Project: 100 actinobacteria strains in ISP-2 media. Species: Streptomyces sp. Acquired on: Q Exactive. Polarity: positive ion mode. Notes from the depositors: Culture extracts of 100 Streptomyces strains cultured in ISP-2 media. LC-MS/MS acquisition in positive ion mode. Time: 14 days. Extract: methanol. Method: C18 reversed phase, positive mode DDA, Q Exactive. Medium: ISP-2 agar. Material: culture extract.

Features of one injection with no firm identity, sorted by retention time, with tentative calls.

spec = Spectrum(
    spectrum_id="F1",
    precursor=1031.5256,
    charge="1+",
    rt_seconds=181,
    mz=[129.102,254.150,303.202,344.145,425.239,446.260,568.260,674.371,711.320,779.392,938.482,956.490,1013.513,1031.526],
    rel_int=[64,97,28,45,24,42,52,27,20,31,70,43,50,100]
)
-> Losses from the precursor: H2O to 1013.513, C2H5NO2 to 956.490.

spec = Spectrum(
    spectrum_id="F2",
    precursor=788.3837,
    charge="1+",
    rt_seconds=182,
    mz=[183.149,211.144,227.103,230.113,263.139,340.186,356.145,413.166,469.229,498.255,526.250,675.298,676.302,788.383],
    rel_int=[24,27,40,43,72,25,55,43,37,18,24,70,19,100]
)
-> Likely formula C37H53N7O12 ([M+H]+, ion C37H54N7O12+). (p = 0.78).
Fragment ions: 183.149 C10H19N2O+; 211.144 C11H19N2O2+; 227.103 C10H15N2O4+; 230.113 C9H16N3O4+; 263.139 C14H19N2O3+; 526.250 C23H36N5O9+; 675.298 C31H43N6O11+; 788.383 C37H54N7O12+ (precursor)
Candidates for C37H53N7O12 [M+H]+, with the chance of each: CCC(C)C(N)C(=O)N1CCCC1C(=O)NC(CCC(=O)O)C(=O)NC(CCC(=O)O)C(=O)NCC(=O)N1CCCC1C(=O)NC(Cc1ccccc1)C(=O)O (in silico), p=13%; something else, p=87%

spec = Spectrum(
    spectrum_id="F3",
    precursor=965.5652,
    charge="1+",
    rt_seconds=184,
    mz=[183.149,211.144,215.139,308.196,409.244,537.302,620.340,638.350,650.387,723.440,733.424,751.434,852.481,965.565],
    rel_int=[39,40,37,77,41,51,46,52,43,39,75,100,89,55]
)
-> [M+H]+ of C45H76N10O13; a weak lead is CCC(C)C(N)C(=O)N1CCCC1C(=O)N1CCCC1C(=O)NC(CC(C)C)C(=O)NC(C(=O)NC(CCC(N)=O)C(=O)NC(C(=O)N1CCCC1C(=O)NC(C(=O)O)C(C)C)C(C)O)C(C)O or something close to it. Likely class: Polypeptides. (p = 0.50).
Fragment ions: 183.149 C10H19N2O+; 211.144 C11H19N2O2+; 215.139 C10H19N2O3+; 308.196 C16H26N3O3+; 852.481 C39H66N9O12+; 965.565 C45H77N10O13+ (precursor)
Candidates for C45H76N10O13 [M+H]+, with the chance of each: CCC(C)C(N)C(=O)N1CCCC1C(=O)N1CCCC1C(=O)NC(CC(C)C)C(=O)NC(C(=O)NC(CCC(N)=O)C(=O)NC(C(=O)N1CCCC1C(=O)NC(C(=O)O)C(C)C)C(C)O)C(C)O, p=50%; something else, p=50%

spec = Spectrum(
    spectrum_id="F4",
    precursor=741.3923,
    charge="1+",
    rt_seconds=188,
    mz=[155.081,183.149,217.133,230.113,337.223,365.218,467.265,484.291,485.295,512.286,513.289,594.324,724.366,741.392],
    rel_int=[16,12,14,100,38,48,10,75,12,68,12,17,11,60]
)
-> Likely formula C36H52N8O9 ([M+H]+, ion C36H53N8O9+). (p = 0.85).
Fragment ions: 155.081 C7H11N2O2+; 183.149 C10H19N2O+; 217.133 C13H17N2O+; 230.113 C9H16N3O4+; 594.324 C27H44N7O8+; 724.366 C36H50N7O9+; 741.392 C36H53N8O9+ (precursor)
Candidates for C36H52N8O9 [M+H]+, with the chance of each: CCC(C)C(NC(=O)C1CCCN1C(=O)CNC(=O)C1CCCN1C(=O)C(N)Cc1ccccc1)C(=O)N1CCCC1C(=O)NC(CC(N)=O)C(=O)O, p=47%; something else, p=53%

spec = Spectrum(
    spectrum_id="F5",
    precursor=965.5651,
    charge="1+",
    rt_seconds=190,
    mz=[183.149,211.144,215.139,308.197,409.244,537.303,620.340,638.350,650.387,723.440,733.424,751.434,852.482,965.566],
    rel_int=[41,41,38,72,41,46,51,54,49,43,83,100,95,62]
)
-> [M+H]+ of C45H76N10O13; a weak lead is CCC(C)C(N)C(=O)N1CCCC1C(=O)N1CCCC1C(=O)NC(CC(C)C)C(=O)NC(C(=O)NC(CCC(N)=O)C(=O)NC(C(=O)N1CCCC1C(=O)NC(C(=O)O)C(C)C)C(C)O)C(C)O or something close to it. Likely class: Polypeptides. (p = 0.50).
Fragment ions: 183.149 C10H19N2O+; 211.144 C11H19N2O2+; 215.139 C10H19N2O3+; 308.197 C16H26N3O3+; 852.482 C39H66N9O12+; 965.566 C45H77N10O13+ (precursor)
Candidates for C45H76N10O13 [M+H]+, with the chance of each: CCC(C)C(N)C(=O)N1CCCC1C(=O)N1CCCC1C(=O)NC(CC(C)C)C(=O)NC(C(=O)NC(CCC(N)=O)C(=O)NC(C(=O)N1CCCC1C(=O)NC(C(=O)O)C(C)C)C(C)O)C(C)O, p=50%; something else, p=50%

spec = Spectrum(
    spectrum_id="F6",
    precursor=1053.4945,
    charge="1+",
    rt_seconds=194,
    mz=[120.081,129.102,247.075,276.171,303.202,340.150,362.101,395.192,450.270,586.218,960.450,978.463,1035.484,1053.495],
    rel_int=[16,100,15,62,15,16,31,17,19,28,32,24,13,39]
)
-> Losses from the precursor: H2O to 1035.484, C2H5NO2 to 978.463. By mass alone: 120.081 C8H10N+.

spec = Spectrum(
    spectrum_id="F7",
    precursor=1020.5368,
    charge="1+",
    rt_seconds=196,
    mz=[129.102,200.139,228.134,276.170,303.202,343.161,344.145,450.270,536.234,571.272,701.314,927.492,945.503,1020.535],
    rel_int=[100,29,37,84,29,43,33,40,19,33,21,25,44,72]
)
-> Losses from the precursor: C2H5NO2 to 945.503.

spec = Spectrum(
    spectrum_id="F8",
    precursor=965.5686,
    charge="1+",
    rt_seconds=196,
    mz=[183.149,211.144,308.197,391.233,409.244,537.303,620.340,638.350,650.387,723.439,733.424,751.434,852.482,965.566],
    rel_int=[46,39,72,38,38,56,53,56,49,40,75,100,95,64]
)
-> [M+H]+ of C45H76N10O13; a weak lead is CCC(C)C(N)C(=O)N1CCCC1C(=O)N1CCCC1C(=O)NC(CC(C)C)C(=O)NC(C(=O)NC(CCC(N)=O)C(=O)NC(C(=O)N1CCCC1C(=O)NC(C(=O)O)C(C)C)C(C)O)C(C)O or something close to it. Likely class: Polypeptides. (p = 0.50).
Fragment ions: 183.149 C10H19N2O+; 211.144 C11H19N2O2+; 308.197 C16H26N3O3+; 852.482 C39H66N9O12+; 965.566 C45H77N10O13+ (precursor)
Candidates for C45H76N10O13 [M+H]+, with the chance of each: CCC(C)C(N)C(=O)N1CCCC1C(=O)N1CCCC1C(=O)NC(CC(C)C)C(=O)NC(C(=O)NC(CCC(N)=O)C(=O)NC(C(=O)N1CCCC1C(=O)NC(C(=O)O)C(C)C)C(C)O)C(C)O, p=50%; something else, p=50%

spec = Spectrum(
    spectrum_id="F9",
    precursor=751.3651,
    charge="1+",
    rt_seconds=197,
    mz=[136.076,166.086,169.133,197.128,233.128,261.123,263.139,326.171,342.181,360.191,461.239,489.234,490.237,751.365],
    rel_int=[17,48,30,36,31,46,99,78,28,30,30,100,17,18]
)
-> Likely CC(C)C(NC(=O)C1CCCN1C(=O)C(N)Cc1ccc(O)cc1)C(=O)NC(CCC(=O)O)C(=O)N1CCCC1C(=O)NC(Cc1ccccc1)C(=O)O or a close isomer (C38H50N6O10, [M+H]+). Likely class: Carboxylic acids and derivatives. (p = 0.79).
Fragment ions: 136.076 C8H10NO+; 166.086 C9H12NO2+; 169.133 C9H17N2O+; 197.128 C10H17N2O2+; 233.128 C13H17N2O2+; 261.123 C14H17N2O3+; 263.139 C14H19N2O3+; 326.171 C15H24N3O5+; 342.181 C19H24N3O3+; 360.191 C19H26N3O4+; 489.234 C24H33N4O7+; 751.365 C38H51N6O10+ (precursor)
Candidates for C38H50N6O10 [M+H]+, with the chance of each: CC(C)C(NC(=O)C1CCCN1C(=O)C(N)Cc1ccc(O)cc1)C(=O)NC(CCC(=O)O)C(=O)N1CCCC1C(=O)NC(Cc1ccccc1)C(=O)O, p=79%; something else, p=21%

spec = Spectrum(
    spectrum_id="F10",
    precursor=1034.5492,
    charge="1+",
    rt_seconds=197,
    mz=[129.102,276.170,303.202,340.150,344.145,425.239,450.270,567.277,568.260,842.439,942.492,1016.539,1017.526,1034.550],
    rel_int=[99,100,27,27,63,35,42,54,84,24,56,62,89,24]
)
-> Losses from the precursor: NH3 to 1017.526, H2O to 1016.539.

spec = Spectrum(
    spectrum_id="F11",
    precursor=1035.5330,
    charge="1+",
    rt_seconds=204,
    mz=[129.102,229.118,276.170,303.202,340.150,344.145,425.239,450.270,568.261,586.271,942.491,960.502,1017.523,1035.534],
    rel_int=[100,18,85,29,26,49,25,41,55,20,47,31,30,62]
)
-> Likely formula C25H38N4O7 ([2M+Na]+, ion C50H76N8NaO14+). This ion alone may not settle the call. (p = 0.75).
Fragment ions: 129.102 C6H13N2O+; 276.170 C15H22N3O2+; 960.502 C48H71N7NaO12+; 1017.523 C50H74N8NaO13+; 1035.534 C50H76N8NaO14+ (precursor)

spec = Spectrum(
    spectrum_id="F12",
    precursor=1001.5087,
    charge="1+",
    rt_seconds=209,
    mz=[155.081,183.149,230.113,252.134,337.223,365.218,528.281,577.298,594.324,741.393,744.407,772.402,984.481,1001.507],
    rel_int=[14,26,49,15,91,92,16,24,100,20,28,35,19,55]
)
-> [M+H]+ of C50H68N10O12; a weak lead is CCC(C)C(NC(=O)C1CCCN1C(=O)CNC(=O)C1CCCN1C(=O)C(Cc1ccccc1)NC(=O)C1CCCN1C(=O)C(N)Cc1ccc(O)cc1)C(=O)N1CCCC1C(=O)NC(CC(N)=O)C(=O)O or something close to it. Likely class: Carboxylic acids and derivatives. (p = 0.51).
Fragment ions: 155.081 C7H11N2O2+; 183.149 C10H19N2O+; 230.113 C9H16N3O4+; 252.134 C12H18N3O3+; 984.481 C50H66N9O12+; 1001.507 C50H69N10O12+ (precursor)
Candidates for C50H68N10O12 [M+H]+, with the chance of each: CCC(C)C(NC(=O)C1CCCN1C(=O)CNC(=O)C1CCCN1C(=O)C(Cc1ccccc1)NC(=O)C1CCCN1C(=O)C(N)Cc1ccc(O)cc1)C(=O)N1CCCC1C(=O)NC(CC(N)=O)C(=O)O, p=38%; something else, p=62%

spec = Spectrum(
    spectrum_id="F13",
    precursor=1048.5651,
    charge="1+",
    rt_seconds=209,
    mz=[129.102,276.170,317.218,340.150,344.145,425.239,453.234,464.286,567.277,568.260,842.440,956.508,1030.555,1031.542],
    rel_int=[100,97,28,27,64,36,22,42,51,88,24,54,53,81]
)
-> Losses from the precursor: NH3 to 1031.542, H2O to 1030.555.

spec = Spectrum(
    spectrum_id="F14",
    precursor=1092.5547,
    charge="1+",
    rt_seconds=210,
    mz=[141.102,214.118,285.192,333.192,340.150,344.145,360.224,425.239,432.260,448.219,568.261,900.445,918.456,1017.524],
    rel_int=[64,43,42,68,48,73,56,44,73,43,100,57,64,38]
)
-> Losses from the precursor: C2H5NO2 to 1017.524.

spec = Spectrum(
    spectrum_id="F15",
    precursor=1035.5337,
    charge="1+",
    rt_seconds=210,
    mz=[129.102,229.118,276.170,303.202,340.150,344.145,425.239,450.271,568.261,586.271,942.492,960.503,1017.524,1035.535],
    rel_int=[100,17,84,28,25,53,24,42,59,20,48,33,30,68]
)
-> Best ion formula, uncertain: C50H76N8NaO14+. This ion alone may not settle the call. (p = 0.72).
Fragment ions: 129.102 C6H13N2O+; 276.170 C15H22N3O2+; 960.503 C48H71N7NaO12+; 1017.524 C50H74N8NaO13+; 1035.535 C50H76N8NaO14+ (precursor)

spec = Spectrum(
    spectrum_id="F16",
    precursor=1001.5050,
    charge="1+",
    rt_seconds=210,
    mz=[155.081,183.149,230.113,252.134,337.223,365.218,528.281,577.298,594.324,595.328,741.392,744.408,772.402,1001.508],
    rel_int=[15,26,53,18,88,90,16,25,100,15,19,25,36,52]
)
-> [M+H]+ of C50H68N10O12; a weak lead is CCC(C)C(NC(=O)C1CCCN1C(=O)CNC(=O)C1CCCN1C(=O)C(Cc1ccccc1)NC(=O)C1CCCN1C(=O)C(N)Cc1ccc(O)cc1)C(=O)N1CCCC1C(=O)NC(CC(N)=O)C(=O)O or something close to it. Likely class: Carboxylic acids and derivatives. (p = 0.51).
Fragment ions: 155.081 C7H11N2O2+; 183.149 C10H19N2O+; 230.113 C9H16N3O4+; 252.134 C12H18N3O3+; 1001.508 C50H69N10O12+ (precursor)
Candidates for C50H68N10O12 [M+H]+, with the chance of each: CCC(C)C(NC(=O)C1CCCN1C(=O)CNC(=O)C1CCCN1C(=O)C(Cc1ccccc1)NC(=O)C1CCCN1C(=O)C(N)Cc1ccc(O)cc1)C(=O)N1CCCC1C(=O)NC(CC(N)=O)C(=O)O, p=38%; something else, p=62%

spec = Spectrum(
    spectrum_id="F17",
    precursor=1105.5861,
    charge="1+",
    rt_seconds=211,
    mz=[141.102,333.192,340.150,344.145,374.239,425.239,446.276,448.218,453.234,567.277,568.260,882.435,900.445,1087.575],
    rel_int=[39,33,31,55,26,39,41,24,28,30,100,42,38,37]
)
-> Losses from the precursor: H2O to 1087.575.

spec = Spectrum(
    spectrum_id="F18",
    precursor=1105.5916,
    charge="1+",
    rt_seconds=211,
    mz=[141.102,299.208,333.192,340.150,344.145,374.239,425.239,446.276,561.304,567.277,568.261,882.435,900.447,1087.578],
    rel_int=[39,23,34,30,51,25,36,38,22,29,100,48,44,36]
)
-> Losses from the precursor: H2O to 1087.578.

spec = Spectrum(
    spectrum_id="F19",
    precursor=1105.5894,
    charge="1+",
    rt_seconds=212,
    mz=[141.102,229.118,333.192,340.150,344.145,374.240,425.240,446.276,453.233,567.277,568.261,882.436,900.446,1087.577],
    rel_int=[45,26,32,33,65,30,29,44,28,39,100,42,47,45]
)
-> Losses from the precursor: H2O to 1087.577.

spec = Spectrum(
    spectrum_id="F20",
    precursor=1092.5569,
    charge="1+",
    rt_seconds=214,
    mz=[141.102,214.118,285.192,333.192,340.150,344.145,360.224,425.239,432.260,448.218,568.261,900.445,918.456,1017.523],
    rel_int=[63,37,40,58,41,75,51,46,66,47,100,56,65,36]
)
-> Losses from the precursor: C2H5NO2 to 1017.523.

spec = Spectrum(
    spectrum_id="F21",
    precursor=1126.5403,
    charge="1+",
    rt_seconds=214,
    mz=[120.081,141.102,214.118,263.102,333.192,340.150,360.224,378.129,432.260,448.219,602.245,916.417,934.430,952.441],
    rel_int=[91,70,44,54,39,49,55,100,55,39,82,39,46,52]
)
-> By mass alone: 120.081 C8H10N+.

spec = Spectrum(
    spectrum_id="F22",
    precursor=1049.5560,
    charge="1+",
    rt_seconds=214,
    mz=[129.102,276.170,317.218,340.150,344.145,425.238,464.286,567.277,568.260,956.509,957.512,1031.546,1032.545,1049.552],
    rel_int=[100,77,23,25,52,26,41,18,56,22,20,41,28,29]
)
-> Losses from the precursor: H2O to 1031.546.

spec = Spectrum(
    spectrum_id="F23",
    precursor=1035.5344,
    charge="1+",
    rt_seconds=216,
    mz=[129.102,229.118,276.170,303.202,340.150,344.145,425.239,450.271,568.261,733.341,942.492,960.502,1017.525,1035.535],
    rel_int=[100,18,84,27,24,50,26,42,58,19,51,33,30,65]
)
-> Best ion formula, uncertain: C50H76N8NaO14+. This ion alone may not settle the call. (p = 0.73).
Fragment ions: 129.102 C6H13N2O+; 276.170 C15H22N3O2+; 960.502 C48H71N7NaO12+; 1017.525 C50H74N8NaO13+; 1035.535 C50H76N8NaO14+ (precursor)

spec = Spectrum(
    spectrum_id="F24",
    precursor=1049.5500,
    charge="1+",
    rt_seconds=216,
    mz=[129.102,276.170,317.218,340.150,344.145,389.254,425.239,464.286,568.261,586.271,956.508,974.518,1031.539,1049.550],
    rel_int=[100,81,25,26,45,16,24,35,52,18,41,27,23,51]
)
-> Losses from the precursor: H2O to 1031.539, C2H5NO2 to 974.518.

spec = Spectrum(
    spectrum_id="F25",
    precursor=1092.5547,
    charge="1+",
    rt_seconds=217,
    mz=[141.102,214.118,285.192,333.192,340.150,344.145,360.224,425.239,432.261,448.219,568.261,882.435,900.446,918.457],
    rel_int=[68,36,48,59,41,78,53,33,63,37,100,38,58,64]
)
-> No annotation.

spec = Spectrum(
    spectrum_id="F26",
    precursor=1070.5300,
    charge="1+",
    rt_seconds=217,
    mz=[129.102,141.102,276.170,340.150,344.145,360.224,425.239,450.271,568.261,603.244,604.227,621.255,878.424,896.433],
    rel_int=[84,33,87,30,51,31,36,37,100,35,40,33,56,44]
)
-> No annotation.

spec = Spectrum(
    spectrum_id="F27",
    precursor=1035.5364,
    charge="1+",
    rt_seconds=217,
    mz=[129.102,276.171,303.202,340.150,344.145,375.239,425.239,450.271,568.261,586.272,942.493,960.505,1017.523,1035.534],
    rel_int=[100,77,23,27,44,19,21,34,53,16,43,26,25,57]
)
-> Best ion formula, uncertain: C50H76N8NaO14+. This ion alone may not settle the call. (p = 0.74).
Fragment ions: 129.102 C6H13N2O+; 276.171 C15H22N3O2+; 960.505 C48H71N7NaO12+; 1017.523 C50H74N8NaO13+; 1035.534 C50H76N8NaO14+ (precursor)

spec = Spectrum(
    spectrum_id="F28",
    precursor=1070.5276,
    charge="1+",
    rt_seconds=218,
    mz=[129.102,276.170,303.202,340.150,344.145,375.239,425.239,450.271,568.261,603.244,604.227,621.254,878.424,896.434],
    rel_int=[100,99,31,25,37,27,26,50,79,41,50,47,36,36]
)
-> No confident match or formula.

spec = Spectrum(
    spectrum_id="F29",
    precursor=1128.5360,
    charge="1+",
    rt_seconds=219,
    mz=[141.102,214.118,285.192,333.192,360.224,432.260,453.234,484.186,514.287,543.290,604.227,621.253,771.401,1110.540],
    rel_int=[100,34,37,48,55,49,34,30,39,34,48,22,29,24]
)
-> No confident match or formula.
